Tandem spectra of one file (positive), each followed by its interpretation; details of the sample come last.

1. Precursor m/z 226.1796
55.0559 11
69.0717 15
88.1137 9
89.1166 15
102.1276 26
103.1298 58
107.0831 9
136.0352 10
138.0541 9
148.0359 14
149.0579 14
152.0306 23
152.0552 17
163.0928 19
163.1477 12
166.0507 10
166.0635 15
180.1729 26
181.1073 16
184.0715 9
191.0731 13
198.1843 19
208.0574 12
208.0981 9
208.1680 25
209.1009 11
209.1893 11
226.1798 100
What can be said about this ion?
Ion formula probably C13H24NO2+. Retention 0.4 min.

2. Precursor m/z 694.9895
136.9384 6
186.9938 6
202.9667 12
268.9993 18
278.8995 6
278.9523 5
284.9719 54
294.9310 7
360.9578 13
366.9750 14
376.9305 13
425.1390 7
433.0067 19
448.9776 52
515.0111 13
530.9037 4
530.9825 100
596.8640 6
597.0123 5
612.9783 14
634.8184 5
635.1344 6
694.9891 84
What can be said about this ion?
Reads as salt cluster ion (C14H24O18PNa8+). Estimated probability 0.85. Retention 0.4 min.

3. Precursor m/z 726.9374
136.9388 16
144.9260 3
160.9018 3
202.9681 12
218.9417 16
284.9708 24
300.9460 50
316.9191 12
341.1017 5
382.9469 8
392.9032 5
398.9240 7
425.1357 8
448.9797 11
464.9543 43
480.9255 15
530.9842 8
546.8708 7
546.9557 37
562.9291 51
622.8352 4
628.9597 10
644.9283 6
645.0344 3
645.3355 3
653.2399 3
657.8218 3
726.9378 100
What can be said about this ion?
Reads as salt cluster ion (C14H24O18PNa6K2+). Estimated probability 0.91. Retention 0.4 min.

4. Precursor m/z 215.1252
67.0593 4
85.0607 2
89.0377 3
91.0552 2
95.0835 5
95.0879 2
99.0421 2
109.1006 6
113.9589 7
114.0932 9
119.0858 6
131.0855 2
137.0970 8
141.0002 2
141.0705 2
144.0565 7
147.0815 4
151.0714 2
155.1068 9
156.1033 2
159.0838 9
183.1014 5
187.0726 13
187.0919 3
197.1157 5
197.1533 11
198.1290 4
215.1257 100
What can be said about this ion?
By mass alone: 109.1006 C8H13+. Retention 0.5 min.

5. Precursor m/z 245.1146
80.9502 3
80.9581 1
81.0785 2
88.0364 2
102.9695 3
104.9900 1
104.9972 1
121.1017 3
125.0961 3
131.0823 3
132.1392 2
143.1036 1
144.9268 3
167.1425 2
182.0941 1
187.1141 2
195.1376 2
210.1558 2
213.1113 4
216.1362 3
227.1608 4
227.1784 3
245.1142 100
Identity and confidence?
By mass alone: 121.1017 C9H13+. Retention 0.5 min.

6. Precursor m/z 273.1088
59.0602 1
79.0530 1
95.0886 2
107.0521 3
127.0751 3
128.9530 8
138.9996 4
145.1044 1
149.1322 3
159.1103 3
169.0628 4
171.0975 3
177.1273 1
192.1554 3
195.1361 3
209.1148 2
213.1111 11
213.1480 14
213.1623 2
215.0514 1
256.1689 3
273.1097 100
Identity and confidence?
Ion formula probably C14H18NaO4+. Another ion of the same compound would help confirm this. Retention 0.5 min.

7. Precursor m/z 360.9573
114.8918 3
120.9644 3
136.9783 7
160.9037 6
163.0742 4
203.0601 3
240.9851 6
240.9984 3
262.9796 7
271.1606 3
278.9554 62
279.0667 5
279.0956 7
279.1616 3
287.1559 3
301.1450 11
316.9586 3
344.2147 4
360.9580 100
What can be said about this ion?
Likely inorganic or metal-containing ion. Estimated probability 0.80. Retention 0.5 min.

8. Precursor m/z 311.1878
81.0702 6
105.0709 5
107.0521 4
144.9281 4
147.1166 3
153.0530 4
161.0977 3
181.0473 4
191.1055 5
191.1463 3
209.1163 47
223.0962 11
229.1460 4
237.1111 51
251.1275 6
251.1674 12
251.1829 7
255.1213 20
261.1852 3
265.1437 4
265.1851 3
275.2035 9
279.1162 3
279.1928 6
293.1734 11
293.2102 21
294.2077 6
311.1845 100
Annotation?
Ion formula probably C17H27O5+. This scan alone may not settle the call. Estimated probability 0.71. Retention 0.5 min.
Peak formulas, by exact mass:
  81.0702: C6H9+
  105.0709: C8H9+
  147.1166: C11H15+
  191.1055: C12H15O2+
  209.1163: C12H17O3+
  223.0962: C12H15O4+ (loss of C5H12O)
  237.1111: C13H17O4+ (loss of C4H10O)
  251.1275: C14H19O4+ (loss of C3H8O)
  255.1213: C13H19O5+ (loss of C4H8)
  265.1437: C15H21O4+ (loss of C2H6O)
  293.1734: C17H25O4+ (loss of H2O)
  311.1845: C17H27O5+ (precursor)

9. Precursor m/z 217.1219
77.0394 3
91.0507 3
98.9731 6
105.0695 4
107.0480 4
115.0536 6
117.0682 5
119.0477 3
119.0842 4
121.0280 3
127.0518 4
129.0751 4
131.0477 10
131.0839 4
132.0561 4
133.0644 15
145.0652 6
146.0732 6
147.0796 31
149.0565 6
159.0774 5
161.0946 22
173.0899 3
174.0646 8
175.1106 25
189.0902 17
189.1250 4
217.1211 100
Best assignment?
The ion is C14H17O2+. This scan alone may not settle the call. Estimated probability 0.98. Retention 0.5 min.
Peak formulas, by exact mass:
  77.0394: C6H5+
  105.0695: C8H9+
  107.0480: C7H7O+
  115.0536: C9H7+
  119.0842: C9H11+ (loss of C5H6O2)
  121.0280: C7H5O2+ (loss of C7H12)
  132.0561: C9H8O+•
  133.0644: C9H9O+ (loss of C5H8O)
  145.0652: C10H9O+ (loss of C4H8O)
  146.0732: C10H10O+•
  147.0796: C10H11O+ (loss of C4H6O)
  175.1106: C12H15O+ (loss of C2H2O)
  189.0902: C12H13O2+ (loss of C2H4)
  217.1211: C14H17O2+ (precursor)

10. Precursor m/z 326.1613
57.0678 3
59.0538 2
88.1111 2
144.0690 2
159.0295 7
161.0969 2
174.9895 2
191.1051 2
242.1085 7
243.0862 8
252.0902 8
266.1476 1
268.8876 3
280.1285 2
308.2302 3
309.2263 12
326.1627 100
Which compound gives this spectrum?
Ion formula probably C17H20N5O2+. This scan alone may not settle the call. Retention 0.6 min.

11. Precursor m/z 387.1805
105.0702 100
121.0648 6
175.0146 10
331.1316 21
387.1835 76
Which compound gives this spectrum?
By mass alone: 105.0702 C8H9+. Retention 0.6 min.

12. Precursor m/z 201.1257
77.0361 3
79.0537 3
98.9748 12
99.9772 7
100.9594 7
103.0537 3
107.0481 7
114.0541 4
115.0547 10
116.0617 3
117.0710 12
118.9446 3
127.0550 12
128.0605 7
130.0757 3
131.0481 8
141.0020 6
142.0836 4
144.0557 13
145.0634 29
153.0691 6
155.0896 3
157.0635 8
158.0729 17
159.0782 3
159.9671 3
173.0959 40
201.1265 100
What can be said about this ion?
Ion C14H17O+, likely [M+H]+ of C14H16O; structure open. Estimated probability 0.72. Retention 0.7 min.
Peak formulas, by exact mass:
  79.0537: C6H7+
  103.0537: C8H7+ (loss of C6H10O)
  107.0481: C7H7O+ (loss of C7H10)
  115.0547: C9H7+ (loss of C5H10O)
  127.0550: C10H7+ (loss of C4H10O)
  131.0481: C9H7O+ (loss of C5H10)
  144.0557: C10H8O+•
  145.0634: C10H9O+ (loss of C4H8)
  153.0691: C12H9+ (loss of C2H8O)
  157.0635: C11H9O+ (loss of C3H8)
  158.0729: C11H10O+•
  173.0959: C12H13O+ (loss of C2H4)
  201.1265: C14H17O+ (precursor)

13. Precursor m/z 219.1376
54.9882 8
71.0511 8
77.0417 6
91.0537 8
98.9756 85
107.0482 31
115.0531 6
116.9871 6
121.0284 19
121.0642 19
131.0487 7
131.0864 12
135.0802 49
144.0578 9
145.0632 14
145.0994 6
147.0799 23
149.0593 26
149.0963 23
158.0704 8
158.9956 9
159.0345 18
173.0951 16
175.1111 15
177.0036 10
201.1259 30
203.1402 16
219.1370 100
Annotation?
Ion C14H19O2+, likely [M+H]+ of C14H18O2; structure open. Estimated probability 0.87. Retention 0.7 min.
Peak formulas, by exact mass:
  91.0537: C7H7+
  107.0482: C7H7O+
  115.0531: C9H7+
  121.0284: C7H5O2+ (loss of C7H14)
  121.0642: C8H9O+ (loss of C6H10O)
  131.0487: C9H7O+ (loss of C5H12O)
  131.0864: C10H11+ (loss of C4H8O2)
  135.0802: C9H11O+ (loss of C5H8O)
  144.0578: C10H8O+•
  147.0799: C10H11O+ (loss of C4H8O)
  149.0593: C9H9O2+ (loss of C5H10)
  149.0963: C10H13O+ (loss of C4H6O)
  173.0951: C12H13O+ (loss of C2H6O)
  175.1111: C12H15O+ (loss of C2H4O)
  201.1259: C14H17O+ (loss of H2O)
  219.1370: C14H19O2+ (precursor)

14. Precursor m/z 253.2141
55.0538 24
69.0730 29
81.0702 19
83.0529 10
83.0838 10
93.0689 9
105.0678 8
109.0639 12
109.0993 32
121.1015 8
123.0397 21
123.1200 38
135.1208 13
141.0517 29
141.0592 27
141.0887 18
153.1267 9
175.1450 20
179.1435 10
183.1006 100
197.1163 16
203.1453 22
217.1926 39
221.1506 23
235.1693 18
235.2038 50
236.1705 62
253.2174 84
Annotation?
Mass differences fit H2O to 235.2038, 2 H2O to 217.1926. By mass alone: 55.0538 C4H7+. Retention 0.7 min.

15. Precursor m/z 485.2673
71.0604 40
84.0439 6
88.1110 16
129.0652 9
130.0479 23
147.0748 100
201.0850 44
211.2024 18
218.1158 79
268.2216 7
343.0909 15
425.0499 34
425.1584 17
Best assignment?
By mass alone: 129.0652 C5H9N2O2+, 88.1110 C5H14N+, 84.0439 C4H6NO+, 71.0604 C3H7N2+. Retention 0.7 min.

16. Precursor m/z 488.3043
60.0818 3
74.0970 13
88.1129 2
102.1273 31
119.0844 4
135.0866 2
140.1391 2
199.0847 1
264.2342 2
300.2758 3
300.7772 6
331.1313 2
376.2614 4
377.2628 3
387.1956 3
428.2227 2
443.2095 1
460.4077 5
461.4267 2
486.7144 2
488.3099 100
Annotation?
By mass alone: 102.1273 C6H16N+, 88.1129 C5H14N+, 74.0970 C4H12N+, 60.0818 C3H10N+. Retention 0.8 min.

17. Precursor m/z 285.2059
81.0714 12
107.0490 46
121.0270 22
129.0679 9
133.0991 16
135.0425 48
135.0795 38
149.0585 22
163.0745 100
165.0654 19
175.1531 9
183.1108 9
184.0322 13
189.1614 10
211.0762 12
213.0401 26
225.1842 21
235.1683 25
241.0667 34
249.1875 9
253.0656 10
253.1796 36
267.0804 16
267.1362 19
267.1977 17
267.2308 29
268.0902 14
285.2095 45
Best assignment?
Ion formula probably C16H29O4+. Retention 0.8 min.

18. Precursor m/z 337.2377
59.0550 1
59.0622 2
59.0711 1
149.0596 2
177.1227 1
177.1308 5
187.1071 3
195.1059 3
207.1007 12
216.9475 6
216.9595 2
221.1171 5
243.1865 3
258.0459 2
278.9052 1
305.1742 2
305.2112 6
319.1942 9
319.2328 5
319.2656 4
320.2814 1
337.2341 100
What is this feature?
The ion is C20H33O4+. Retention 0.9 min.

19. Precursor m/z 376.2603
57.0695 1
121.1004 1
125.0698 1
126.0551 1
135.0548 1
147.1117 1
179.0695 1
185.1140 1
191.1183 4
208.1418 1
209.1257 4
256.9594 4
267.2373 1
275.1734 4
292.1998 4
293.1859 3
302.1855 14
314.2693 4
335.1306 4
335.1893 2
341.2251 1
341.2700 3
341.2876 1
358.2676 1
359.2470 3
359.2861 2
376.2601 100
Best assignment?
Ion formula probably C21H34N3O3+. This spectrum alone may not be enough to confirm it. Estimated probability 0.71. Retention 1.0 min.
Peak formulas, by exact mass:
  57.0695: C4H9+
  121.1004: C9H13+
  125.0698: C6H9N2O+
  126.0551: C6H8NO2+
  135.0548: C7H7N2O+
  147.1117: C6H15N2O2+
  179.0695: C10H11O3+
  191.1183: C11H15N2O+
  275.1734: C16H23N2O2+
  292.1998: C16H26N3O2+ (loss of C5H8O)
  293.1859: C16H25N2O3+ (loss of C5H9N)
  302.1855: C17H24N3O2+ (loss of C4H10O)
  376.2601: C21H34N3O3+ (precursor)
Candidates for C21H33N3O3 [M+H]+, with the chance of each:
  CC(C)(C)C(=O)Nc1cc(NC(=O)C(C)(C)C)cc(NC(=O)C(C)(C)C)c1 0.28
  CC(C)CC(=O)N1CCC(Oc2nc(C(C)C)nc3c2CCOCC3)CC1 0.06
  other 0.66

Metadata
Organism: Homo sapiens
Time: 24 h
Method: QTOF positive mode
Strain: Huh7 Lok cell line
Material: cells
Dose: 200 uM
Medium: delipidated serum DMEM
Treatment: oleic acid
Genotype: empty vector
Dataset: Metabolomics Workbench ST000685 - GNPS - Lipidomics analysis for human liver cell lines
